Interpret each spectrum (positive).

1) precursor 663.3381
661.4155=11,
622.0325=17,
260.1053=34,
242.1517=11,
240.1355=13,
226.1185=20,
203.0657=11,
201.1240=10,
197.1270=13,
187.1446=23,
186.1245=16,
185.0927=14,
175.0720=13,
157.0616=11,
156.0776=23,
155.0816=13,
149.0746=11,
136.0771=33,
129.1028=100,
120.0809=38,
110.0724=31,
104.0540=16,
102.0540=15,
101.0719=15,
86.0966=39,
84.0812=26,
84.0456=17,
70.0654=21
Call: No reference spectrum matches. Formula: undetermined. Fragments with one fitting formula: 157.0616 C6H9N2O3+, 129.1028 C6H13N2O+, 120.0809 C8H10N+, 101.0719 C4H9N2O+, 86.0966 C5H12N+, 84.0812 C5H10N+, 70.0654 C4H8N+. Commonly read as 120.0809 (phenylalanine immonium), 86.0966 (leucine or isoleucine immonium), 84.0812 (lysine or pipecolate immonium), though other structures fit. It comes off at 3.9 min.

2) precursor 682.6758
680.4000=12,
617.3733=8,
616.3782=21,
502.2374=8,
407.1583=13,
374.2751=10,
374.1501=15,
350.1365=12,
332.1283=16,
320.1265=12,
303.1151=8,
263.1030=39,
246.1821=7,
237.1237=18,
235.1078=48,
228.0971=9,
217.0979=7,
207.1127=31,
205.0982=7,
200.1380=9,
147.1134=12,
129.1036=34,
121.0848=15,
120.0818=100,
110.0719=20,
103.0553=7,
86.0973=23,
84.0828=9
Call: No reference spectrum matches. Formula: undetermined. Fragments with one fitting formula: 147.1134 C6H15N2O2+, 120.0818 C8H10N+, 103.0553 C8H7+, 86.0973 C5H12N+. Commonly read as 120.0818 (phenylalanine immonium), 86.0973 (leucine or isoleucine immonium), though other structures fit. It comes off at 3.6 min.

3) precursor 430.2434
430.2453=13 = C21H36NO8+ precursor,
217.1279=12,
216.1235=100 = C10H18NO4+,
202.1081=5 = C9H16NO4+,
176.0937=4,
159.0656=32 = C7H11O4+ (*CCOC(=O)CCC(=O)OC),
124.1217=3,
123.1174=15 = C9H15+,
115.0398=12 = C5H7O3+ (*C(=O)CCC(=O)OC),
102.0919=6 = C5H12NO+,
99.0436=5 = C5H7O2+
Call: [M+H]+ of C21H35NO8, probably COC(=O)CCC(=O)OCCN1C(C)(C)CC(OC(=O)CCC(=O)OC)CC1(C)C. Class: Carboxylic acids and derivatives. It comes off at 3.4 min.
Structure candidates for C21H35NO8 [M+H]+, most likely first: 0.78 COC(=O)CCC(=O)OCCN1C(C)(C)CC(OC(=O)CCC(=O)OC)CC1(C)C | 0.22 none of these

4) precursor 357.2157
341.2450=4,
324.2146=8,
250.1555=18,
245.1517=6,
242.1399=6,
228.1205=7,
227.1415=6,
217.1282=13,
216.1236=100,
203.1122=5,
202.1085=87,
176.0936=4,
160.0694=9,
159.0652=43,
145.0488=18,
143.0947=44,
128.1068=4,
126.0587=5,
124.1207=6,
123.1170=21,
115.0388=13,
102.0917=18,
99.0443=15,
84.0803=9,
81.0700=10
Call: Reads as magnesium adduct ion (MgC17H34N2O2Cl+). It comes off at 3.4 min.

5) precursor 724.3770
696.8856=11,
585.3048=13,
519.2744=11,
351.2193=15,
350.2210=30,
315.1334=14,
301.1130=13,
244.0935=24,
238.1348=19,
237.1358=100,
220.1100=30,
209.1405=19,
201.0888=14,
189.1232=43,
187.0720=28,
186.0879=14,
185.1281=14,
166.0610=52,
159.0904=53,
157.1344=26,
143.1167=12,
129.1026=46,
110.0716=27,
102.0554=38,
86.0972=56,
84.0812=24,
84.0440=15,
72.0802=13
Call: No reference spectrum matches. Formula: undetermined. Fragments with one fitting formula: 166.0610 C7H8N3O2+, 157.1344 C8H17N2O+, 129.1026 C6H13N2O+, 110.0716 C5H8N3+, 102.0554 C4H8NO2+, 86.0972 C5H12N+, 84.0812 C5H10N+, 84.0440 C4H6NO+. Commonly read as 110.0716 (histidine immonium), 86.0972 (leucine or isoleucine immonium), 84.0812 (lysine or pipecolate immonium), though other structures fit. It comes off at 3.7 min.

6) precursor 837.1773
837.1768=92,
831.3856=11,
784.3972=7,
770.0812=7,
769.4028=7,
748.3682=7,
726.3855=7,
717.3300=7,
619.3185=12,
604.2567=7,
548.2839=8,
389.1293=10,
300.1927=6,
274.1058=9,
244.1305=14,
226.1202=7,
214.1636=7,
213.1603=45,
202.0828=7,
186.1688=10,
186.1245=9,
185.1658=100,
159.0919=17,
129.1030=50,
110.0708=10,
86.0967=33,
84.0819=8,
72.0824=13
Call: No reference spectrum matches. Formula: undetermined. Fragments with one fitting formula: 159.0919 C10H11N2+, 129.1030 C6H13N2O+, 86.0967 C5H12N+. Commonly read as 159.0919 (tryptophan immonium), 86.0967 (leucine or isoleucine immonium), though other structures fit. It comes off at 3.4 min.

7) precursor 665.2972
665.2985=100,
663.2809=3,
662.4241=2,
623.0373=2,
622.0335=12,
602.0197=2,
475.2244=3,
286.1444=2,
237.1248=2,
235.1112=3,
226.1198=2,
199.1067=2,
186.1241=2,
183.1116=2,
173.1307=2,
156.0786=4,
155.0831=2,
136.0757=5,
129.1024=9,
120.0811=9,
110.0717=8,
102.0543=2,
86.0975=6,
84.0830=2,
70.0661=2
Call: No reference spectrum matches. Formula: undetermined. Fragments with one fitting formula: 120.0811 C8H10N+, 110.0717 C5H8N3+, 86.0975 C5H12N+, 70.0661 C4H8N+. Commonly read as 120.0811 (phenylalanine immonium), 110.0717 (histidine immonium), 86.0975 (leucine or isoleucine immonium), though other structures fit. It comes off at 3.9 min.

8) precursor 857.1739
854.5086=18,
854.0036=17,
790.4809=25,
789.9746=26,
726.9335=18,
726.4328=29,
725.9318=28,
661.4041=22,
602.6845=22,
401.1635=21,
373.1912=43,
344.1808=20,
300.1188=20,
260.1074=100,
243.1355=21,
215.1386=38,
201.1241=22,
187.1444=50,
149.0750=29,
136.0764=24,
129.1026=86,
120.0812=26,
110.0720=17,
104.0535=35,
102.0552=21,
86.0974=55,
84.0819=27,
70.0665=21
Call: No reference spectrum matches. Formula: undetermined. Fragments with one fitting formula: 136.0764 C8H10NO+, 129.1026 C6H13N2O+, 120.0812 C8H10N+, 102.0552 C4H8NO2+, 86.0974 C5H12N+, 84.0819 C5H10N+. Commonly read as 136.0764 (tyrosine immonium), 120.0812 (phenylalanine immonium), 86.0974 (leucine or isoleucine immonium), though other structures fit. It comes off at 3.9 min.

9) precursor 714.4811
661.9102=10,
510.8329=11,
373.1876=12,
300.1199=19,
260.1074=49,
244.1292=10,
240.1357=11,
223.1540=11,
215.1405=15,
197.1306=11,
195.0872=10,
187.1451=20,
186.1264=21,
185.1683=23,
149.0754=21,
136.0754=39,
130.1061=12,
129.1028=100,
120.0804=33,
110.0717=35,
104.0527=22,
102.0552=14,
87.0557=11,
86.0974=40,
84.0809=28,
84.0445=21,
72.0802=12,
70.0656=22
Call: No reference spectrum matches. Formula: undetermined. Fragments with one fitting formula: 129.1028 C6H13N2O+, 110.0717 C5H8N3+, 102.0552 C4H8NO2+, 87.0557 C3H7N2O+, 86.0974 C5H12N+, 84.0809 C5H10N+, 84.0445 C4H6NO+, 70.0656 C4H8N+. Commonly read as 110.0717 (histidine immonium), 86.0974 (leucine or isoleucine immonium), 84.0809 (lysine or pipecolate immonium), though other structures fit. It comes off at 4.0 min.

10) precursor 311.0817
311.0819=17 = C12H15N4O4S+ precursor,
245.1041=11 = C12H13N4O2+ (loss of H2O2S),
230.0805=4,
218.0234=7 = C6H8N3O4S+ (*S(=O)(=O)Nc1cc(OC)nc(OC)n1),
173.0590=8,
157.0801=6,
156.0775=100 = C6H10N3O2+ (*Nc1cc(OC)nc(OC)n1),
156.0120=39 = C6H6NO2S+ (*S(=O)(=O)c1ccc(N)cc1),
155.0691=8,
154.0618=11 = C6H8N3O2+ (*Nc1cc(OC)nc(OC)n1),
141.0538=4,
127.0507=4,
108.0448=38 = C6H6NO+,
92.0499=22 = C6H6N+ (*c1ccc(N)cc1)
Call: [M+H]+ of C12H14N4O4S, probably Sulfadimethoxine, COc1cc(NS(=O)(=O)c2ccc(N)cc2)nc(OC)n1. It comes off at 3.8 min.
Structure candidates for C12H14N4O4S [M+H]+, most likely first: 0.79 Sulfadimethoxine, COc1cc(NS(=O)(=O)c2ccc(N)cc2)nc(OC)n1 | 0.09 sulphamoprine, COc1cc(OC)nc(NS(=O)(=O)c2ccc(N)cc2)n1 | 0.05 Sulfadoxine, COc1ncnc(NS(=O)(=O)c2ccc(N)cc2)c1OC | 0.07 none of these

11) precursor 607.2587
607.2589=100 = C30H38F3N4O4S+ precursor,
494.2545=2,
481.2019=2,
423.1946=3,
380.2071=3,
309.1738=2,
266.1268=3,
263.1036=6,
235.1069=4 = C10H14F3N2O+,
226.1205=6,
225.0967=4,
201.1241=3 = C9H17N2O3+,
198.1213=2 = C7H15F3N3+,
195.0892=4,
187.1085=3 = C8H15N2O3+,
177.0880=7 = C6H13N2O4+,
155.0817=8 = C7H11N2O2+,
129.1022=8 = C6H13N2O+,
120.0821=13,
110.0731=13,
101.0705=2 = C4H9N2O+,
86.0946=6,
84.0828=5
Call: Best ion formula, uncertain: C30H38F3N4O4S+. This scan alone may not settle the call. It comes off at 3.5 min.
Structure candidates for C30H37F3N4O4S [M+H]+, most likely first: 0.10 C=CS(=O)(=O)NCC1CCN(C(=O)c2ccc(C(CC3CCCNC3)C(=O)NCc3ccc(C(F)(F)F)cc3)cc2)C1 | 0.90 none of these

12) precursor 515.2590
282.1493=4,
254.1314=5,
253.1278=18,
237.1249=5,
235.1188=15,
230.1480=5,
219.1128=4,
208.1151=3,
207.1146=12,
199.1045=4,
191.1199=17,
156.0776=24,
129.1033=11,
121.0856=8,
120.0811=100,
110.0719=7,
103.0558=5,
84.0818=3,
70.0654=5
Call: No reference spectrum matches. Formula: undetermined. Fragments with one fitting formula: 129.1033 C6H13N2O+, 120.0811 C8H10N+, 110.0719 C5H8N3+. Commonly read as 120.0811 (phenylalanine immonium), though other structures fit. It comes off at 3.4 min.

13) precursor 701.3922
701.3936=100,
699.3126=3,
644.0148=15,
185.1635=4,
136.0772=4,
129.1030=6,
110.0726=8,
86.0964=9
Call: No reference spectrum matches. Formula: undetermined. Fragments with one fitting formula: 129.1030 C6H13N2O+, 86.0964 C5H12N+. Commonly read as 86.0964 (leucine or isoleucine immonium), though other structures fit. It comes off at 3.5 min.

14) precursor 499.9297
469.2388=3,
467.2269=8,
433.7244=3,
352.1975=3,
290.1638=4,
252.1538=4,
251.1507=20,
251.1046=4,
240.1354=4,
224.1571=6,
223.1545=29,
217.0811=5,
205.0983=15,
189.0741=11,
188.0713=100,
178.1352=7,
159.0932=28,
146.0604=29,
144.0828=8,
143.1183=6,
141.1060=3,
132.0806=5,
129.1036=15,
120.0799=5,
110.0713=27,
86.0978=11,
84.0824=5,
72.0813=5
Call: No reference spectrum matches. Formula: undetermined. Fragments with one fitting formula: 143.1183 C7H15N2O+, 110.0713 C5H8N3+. Commonly read as 110.0713 (histidine immonium), though other structures fit. It comes off at 3.5 min.

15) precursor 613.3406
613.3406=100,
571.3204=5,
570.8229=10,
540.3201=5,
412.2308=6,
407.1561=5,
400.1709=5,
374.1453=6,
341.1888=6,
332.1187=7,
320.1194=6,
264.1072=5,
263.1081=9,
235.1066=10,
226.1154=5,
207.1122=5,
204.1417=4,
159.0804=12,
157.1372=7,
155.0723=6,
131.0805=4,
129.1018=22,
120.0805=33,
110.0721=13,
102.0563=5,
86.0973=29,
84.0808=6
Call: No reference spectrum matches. Formula: undetermined. Fragments with one fitting formula: 120.0805 C8H10N+, 86.0973 C5H12N+, 84.0808 C5H10N+. Commonly read as 120.0805 (phenylalanine immonium), 86.0973 (leucine or isoleucine immonium), 84.0808 (lysine or pipecolate immonium), though other structures fit. It comes off at 3.4 min.

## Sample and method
Sample origin: Mus musculus
Instrument: impact
Preparation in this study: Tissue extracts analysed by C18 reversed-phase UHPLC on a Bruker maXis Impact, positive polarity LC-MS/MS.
Material: vagina
Method: C18 RP-UHPLC positive maXis Impact
Accession: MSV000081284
